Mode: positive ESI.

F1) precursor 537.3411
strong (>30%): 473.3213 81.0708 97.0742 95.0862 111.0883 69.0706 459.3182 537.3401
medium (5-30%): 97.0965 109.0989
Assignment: Ion formula probably C30H49O8+. This scan alone may not settle the call. Much of the strong signal is not assigned to this ion. It comes off at 40.9 min.

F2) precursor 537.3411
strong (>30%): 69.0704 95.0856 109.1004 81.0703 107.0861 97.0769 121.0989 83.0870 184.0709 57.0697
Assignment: By mass alone: 109.1004 C8H13+, 107.0861 C8H11+, 95.0856 C7H11+, 81.0703 C6H9+, 69.0704 C5H9+, 57.0697 C4H9+. No confident formula. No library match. It comes off at 41.0 min.

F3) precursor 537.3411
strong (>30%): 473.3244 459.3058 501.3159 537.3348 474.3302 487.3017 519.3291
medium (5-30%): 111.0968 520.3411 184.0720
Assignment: Precursor loses H2O to 519.3291, CH2O2 + H2O to 473.3244. Ion formula probably C30H49O8+. It comes off at 41.0 min.

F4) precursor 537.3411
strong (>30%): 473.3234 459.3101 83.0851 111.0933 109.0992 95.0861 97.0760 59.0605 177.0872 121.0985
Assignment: Precursor loses CH2O2 + H2O to 473.3234. By mass alone: 97.0760 C5H9N2+, 95.0861 C7H11+, 83.0851 C6H11+, 59.0605 C2H7N2+. No confident formula. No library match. It comes off at 41.0 min.

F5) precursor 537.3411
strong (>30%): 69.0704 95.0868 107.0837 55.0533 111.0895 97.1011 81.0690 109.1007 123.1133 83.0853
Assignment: Ion formula probably C30H49O8+. It comes off at 41.0 min.

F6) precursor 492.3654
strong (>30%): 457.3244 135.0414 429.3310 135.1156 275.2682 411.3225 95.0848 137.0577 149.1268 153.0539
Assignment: The ion is C29H50NO5+. This scan alone may not settle the call. It comes off at 41.0 min.

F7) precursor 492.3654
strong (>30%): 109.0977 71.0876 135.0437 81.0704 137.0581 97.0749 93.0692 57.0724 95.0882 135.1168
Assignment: By mass alone: 135.1168 C10H15+, 93.0692 C7H9+, 81.0704 C6H9+. No confident formula. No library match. It comes off at 41.0 min.

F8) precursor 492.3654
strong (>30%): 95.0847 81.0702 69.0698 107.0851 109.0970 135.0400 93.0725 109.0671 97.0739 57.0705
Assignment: C29H50NO5+; most likely C29H46O5 as [M+NH4]+. No structure assigned. This scan alone may not settle the call. It comes off at 41.0 min.

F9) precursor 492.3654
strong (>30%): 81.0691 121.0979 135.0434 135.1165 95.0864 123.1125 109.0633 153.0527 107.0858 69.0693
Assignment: C29H50NO5+; most likely C29H46O5 as [M+NH4]+. No structure assigned. It comes off at 41.0 min.

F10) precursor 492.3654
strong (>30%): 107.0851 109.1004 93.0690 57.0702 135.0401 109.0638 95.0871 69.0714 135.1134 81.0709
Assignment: C29H50NO5+; most likely C29H46O5 as [M+NH4]+. No structure assigned. This scan alone may not settle the call. It comes off at 41.0 min.

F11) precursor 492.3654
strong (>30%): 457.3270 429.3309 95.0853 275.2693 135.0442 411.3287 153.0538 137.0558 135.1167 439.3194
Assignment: Precursor loses H2O + NH3 to 457.3270. Fragment formulas: 457.3270 C29H45O4+, 429.3309 C28H45O3+, 95.0853 C7H11+. Ion formula probably C29H50NO5+. It comes off at 41.1 min.

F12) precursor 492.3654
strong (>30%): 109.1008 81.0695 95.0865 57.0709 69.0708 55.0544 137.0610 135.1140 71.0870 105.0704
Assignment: The ion is C29H50NO5+. This scan alone may not settle the call. It comes off at 41.1 min.

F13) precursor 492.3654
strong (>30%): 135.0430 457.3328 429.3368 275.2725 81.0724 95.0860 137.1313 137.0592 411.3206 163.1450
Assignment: Ion formula probably C29H50NO5+. It comes off at 41.1 min.

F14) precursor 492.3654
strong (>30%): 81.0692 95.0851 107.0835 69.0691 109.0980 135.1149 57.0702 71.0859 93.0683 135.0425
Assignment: The ion is C29H50NO5+. This scan alone may not settle the call. It comes off at 41.1 min.

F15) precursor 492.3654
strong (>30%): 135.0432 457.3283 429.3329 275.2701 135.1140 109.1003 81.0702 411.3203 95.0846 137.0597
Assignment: Precursor loses H2O + NH3 to 457.3283. The ion is C29H50NO5+. This scan alone may not settle the call. It comes off at 41.3 min.

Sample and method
Source: Sarcandra hainanensis
Acquired on: 6520B Q-TOF LC/MS
Preparation in this study: Plant extract analysed by UPLC-MS/MS on an Agilent 6520B Q-TOF in positive mode, with separate acquisitions for precursor ranges 200-400, 400-600 and 600-1000.
Run details: material: plant extract
Data set: UPLC-MS/MS data of Sarcandra hainanensis extract
Repository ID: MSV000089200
